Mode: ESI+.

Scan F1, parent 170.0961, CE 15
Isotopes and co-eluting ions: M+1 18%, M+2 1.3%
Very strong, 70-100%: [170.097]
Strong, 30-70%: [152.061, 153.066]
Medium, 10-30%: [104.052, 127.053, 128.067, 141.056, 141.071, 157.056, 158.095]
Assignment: Composition C12H12N+; not identified further. RT = 9.5 min

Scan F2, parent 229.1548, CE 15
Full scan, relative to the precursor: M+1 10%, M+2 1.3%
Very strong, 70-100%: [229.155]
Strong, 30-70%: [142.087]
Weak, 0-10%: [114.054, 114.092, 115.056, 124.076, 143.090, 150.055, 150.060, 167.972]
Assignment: Tentatively Tmap, CC(C(=O)N1CCCC1C(=O)[O-])[N+](C)(C)C (C11H21N2O3, [M]+). RT = 1.3 min.
Peak formulas, by exact mass: 114.092 C6H12NO+; 142.087 C7H12NO2+ (loss of C4H9NO); 229.155 precursor
Candidates, with the chance of each: Tmap, CC(C(=O)N1CCCC1C(=O)[O-])[N+](C)(C)C as [M]+, p=66%; C[N+](C)(C)CCC(=O)N1CCCC1C(=O)O as [M]+ (in silico), p=3%; none of these, p=31%

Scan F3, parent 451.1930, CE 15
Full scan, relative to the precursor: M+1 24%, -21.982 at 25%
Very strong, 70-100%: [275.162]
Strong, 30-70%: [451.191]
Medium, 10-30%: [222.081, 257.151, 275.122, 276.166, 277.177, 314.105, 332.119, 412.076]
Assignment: Ion formula probably C21H32NaO9+. The call may need more than this one scan. RT = 3.2 min.
Peak formulas, by exact mass: 257.151 C15H22NaO2+; 275.162 C15H24NaO3+; 277.177 C15H26NaO3+; 451.191 precursor

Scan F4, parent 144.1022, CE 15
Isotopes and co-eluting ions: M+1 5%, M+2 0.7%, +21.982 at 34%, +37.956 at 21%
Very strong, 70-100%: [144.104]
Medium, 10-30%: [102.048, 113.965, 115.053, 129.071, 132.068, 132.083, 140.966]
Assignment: Ion formula probably C7H14NO2+. RT = 9.8 min

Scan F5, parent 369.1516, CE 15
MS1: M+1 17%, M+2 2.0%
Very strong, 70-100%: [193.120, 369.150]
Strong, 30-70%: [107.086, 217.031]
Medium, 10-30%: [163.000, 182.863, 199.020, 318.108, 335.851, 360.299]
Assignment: Ion formula probably C16H26NaO8+. RT = 5.0 min.
Peak formulas, by exact mass: 107.086 C8H11+; 163.000 C6H4NaO4+; 193.120 C10H18NaO2+; 199.020 C6H8NaO6+; 217.031 C6H10NaO7+; 369.150 precursor

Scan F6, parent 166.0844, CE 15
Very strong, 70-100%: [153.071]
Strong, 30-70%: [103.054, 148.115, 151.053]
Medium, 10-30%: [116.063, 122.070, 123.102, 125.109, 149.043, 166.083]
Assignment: Ion formula probably C7H13NNaO2+. Another ion of the same compound would help confirm this. Some main peaks are unassigned, so the spectrum may be mixed. The spectrum may be mixed. RT = 9.9 min

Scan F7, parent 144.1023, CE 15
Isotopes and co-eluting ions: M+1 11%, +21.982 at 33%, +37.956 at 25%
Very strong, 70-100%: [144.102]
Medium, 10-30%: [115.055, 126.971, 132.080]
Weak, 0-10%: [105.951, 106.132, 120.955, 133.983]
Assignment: Ion formula probably C7H14NO2+. RT = 10.3 min

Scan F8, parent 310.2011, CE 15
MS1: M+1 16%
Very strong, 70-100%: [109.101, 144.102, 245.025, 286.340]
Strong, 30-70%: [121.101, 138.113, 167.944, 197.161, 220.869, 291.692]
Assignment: Ion formula probably C17H28NO4+. Some main peaks are unassigned, so the spectrum may be mixed. RT = 6.5 min

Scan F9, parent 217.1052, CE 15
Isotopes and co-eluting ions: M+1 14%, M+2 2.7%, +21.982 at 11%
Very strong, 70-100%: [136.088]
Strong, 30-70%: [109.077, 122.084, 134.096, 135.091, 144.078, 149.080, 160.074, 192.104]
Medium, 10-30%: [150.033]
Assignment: Low-mass fragments fit 109.077 C6H9N2+. No formula scored well. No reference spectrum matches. RT = 10.5 min

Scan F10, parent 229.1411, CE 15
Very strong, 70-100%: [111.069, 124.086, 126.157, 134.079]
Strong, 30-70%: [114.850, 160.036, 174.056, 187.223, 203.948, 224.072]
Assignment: No formula scored well. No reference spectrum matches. RT = 11.5 min

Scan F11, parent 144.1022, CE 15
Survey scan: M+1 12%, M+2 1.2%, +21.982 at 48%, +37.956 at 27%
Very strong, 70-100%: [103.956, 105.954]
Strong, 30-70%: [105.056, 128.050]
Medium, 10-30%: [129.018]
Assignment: Ion formula probably C7H14NO2+. Some main peaks are unassigned, so the spectrum may be mixed. RT = 11.1 min

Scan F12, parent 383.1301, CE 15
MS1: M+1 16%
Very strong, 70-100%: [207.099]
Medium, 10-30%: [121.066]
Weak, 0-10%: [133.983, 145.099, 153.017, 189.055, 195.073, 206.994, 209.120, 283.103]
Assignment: Neutral losses: C6H8O6 to 207.099. Low-mass fragments fit 121.066 C8H9O+. No formula scored well. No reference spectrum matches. RT = 3.0 min

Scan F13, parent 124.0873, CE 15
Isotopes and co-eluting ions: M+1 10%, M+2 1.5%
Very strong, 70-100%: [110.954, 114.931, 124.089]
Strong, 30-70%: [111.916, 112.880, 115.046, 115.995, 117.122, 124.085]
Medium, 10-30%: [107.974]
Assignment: Ion formula probably C6H10N3+. A better scan would help confirm this. Some main peaks are unassigned, so the spectrum may be mixed. RT = 11.6 min

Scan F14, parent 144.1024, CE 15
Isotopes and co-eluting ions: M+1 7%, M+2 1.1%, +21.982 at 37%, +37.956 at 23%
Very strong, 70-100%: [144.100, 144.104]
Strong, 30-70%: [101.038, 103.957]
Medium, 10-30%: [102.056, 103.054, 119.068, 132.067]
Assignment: Ion formula probably C7H14NO2+. A better scan would help confirm this. RT = 10.0 min

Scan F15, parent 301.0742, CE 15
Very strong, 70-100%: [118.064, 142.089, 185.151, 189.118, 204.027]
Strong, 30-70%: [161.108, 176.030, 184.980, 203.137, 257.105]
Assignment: Ion formula probably C18H15NaOP+. Another ion of the same compound would help confirm this. Some main peaks are unassigned, so the spectrum may be mixed. The spectrum may be mixed. RT = 11.4 min

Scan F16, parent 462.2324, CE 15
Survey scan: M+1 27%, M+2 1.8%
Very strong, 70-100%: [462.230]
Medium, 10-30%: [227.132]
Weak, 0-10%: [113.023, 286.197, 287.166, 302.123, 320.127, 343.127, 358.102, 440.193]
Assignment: Low-mass fragments fit 113.023 C5H5O3+. No formula scored well. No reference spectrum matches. RT = 3.8 min

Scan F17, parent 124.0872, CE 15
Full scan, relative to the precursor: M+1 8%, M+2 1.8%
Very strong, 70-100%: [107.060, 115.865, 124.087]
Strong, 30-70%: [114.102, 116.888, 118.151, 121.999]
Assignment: Ion formula probably C6H10N3+. Some main peaks are unassigned, so the spectrum may be mixed. RT = 10.8 min

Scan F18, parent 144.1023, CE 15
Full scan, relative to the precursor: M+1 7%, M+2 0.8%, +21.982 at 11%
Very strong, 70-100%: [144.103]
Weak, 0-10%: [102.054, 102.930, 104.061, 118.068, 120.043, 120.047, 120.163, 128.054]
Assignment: Composition C7H14NO2+; not identified further. A better scan would help confirm this. RT = 1.6 min

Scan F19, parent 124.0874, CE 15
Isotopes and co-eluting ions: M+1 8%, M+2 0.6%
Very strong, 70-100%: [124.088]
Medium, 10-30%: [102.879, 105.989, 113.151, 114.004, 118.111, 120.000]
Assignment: Composition C6H10N3+; not identified further. A better scan would help confirm this. RT = 10.5 min

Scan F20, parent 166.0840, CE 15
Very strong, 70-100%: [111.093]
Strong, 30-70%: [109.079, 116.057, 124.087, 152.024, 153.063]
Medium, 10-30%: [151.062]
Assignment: Ion formula probably C7H13NNaO2+. Another ion of the same compound would help confirm this. Some main peaks are unassigned, so the spectrum may be mixed. The spectrum may be mixed. RT = 11.7 min

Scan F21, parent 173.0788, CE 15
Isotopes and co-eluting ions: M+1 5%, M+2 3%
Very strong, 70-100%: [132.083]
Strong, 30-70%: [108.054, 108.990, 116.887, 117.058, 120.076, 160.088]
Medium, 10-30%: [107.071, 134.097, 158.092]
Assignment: No formula scored well. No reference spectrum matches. RT = 11.3 min

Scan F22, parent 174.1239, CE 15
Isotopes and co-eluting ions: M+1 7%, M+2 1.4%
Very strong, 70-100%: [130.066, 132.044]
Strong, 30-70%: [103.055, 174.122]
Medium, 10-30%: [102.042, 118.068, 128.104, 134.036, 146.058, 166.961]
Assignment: No formula scored well. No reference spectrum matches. RT = 1.5 min

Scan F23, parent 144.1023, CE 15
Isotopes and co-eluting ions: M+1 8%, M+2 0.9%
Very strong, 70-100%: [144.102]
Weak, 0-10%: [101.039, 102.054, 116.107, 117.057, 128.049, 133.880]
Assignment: Ion formula probably C7H14NO2+. A better scan would help confirm this. RT = 1.3 min

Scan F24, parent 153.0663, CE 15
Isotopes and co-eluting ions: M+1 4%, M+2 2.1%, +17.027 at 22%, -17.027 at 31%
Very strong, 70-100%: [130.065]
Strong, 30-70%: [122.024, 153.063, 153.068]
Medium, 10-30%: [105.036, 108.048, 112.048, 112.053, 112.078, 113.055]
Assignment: Composition C7H9N2O2+; not identified further. A better scan would help confirm this. Some main peaks are unassigned, so the spectrum may be mixed. RT = 1.6 min

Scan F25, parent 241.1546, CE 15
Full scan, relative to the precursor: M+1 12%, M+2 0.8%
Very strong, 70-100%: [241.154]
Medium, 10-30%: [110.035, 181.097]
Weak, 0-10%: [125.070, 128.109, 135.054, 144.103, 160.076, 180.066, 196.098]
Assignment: Ion formula probably C12H21N2O3+. The call may need more than this one scan. RT = 1.7 min.
Peak formulas, by exact mass: 125.070 C6H9N2O+; 144.103 C7H14NO2+ (loss of C5H7NO); 160.076 C10H10NO+ (loss of C2H11NO2); 181.097 C9H13N2O2+ (loss of C3H8O); 196.098 C10H14NO3+ (loss of C2H7N); 241.154 precursor

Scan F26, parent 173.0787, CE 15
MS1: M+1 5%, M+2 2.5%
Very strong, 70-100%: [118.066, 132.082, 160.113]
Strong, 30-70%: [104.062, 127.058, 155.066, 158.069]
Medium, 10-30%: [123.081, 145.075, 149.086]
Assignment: No formula scored well. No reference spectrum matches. RT = 10.5 min

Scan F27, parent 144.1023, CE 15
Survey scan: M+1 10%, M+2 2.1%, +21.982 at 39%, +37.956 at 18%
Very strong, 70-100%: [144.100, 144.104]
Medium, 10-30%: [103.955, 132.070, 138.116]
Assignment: Ion formula probably C7H14NO2+. RT = 9.2 min

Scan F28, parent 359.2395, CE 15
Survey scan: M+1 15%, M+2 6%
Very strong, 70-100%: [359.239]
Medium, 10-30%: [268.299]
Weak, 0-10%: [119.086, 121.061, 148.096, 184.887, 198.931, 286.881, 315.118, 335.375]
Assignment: Low-mass fragments fit 148.096 C6H14NO3+, 119.086 C9H11+. No formula scored well. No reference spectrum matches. RT = 10.4 min

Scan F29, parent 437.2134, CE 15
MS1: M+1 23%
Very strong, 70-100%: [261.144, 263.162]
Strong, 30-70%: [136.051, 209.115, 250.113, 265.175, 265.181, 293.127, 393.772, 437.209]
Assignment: No formula scored well. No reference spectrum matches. RT = 7.1 min

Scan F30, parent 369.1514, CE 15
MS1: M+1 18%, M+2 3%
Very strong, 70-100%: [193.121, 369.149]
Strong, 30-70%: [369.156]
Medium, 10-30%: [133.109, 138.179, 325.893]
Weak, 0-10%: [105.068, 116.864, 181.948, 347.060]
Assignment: Ion formula probably C16H26NaO8+. A better scan would help confirm this. RT = 4.7 min

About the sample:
MS platform: Waters SYNAPT G2-S
